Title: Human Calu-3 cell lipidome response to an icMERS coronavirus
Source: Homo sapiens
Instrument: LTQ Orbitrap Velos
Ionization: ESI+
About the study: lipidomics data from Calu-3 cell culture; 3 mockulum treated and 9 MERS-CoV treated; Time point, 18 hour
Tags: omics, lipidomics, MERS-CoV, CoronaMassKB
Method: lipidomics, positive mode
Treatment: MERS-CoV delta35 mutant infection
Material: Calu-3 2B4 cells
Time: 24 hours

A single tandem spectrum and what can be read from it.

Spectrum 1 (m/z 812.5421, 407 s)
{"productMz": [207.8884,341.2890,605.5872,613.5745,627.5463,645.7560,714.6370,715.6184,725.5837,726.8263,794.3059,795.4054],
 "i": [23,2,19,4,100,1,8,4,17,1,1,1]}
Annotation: Tentative composition C44H79NO10P+. Likely class: Glycerophospholipids. A better scan would help confirm this. Confidence 0.79.
Peak assignments: 605.5872 = C40H77O3+ | 627.5463 = C38H76O4P+
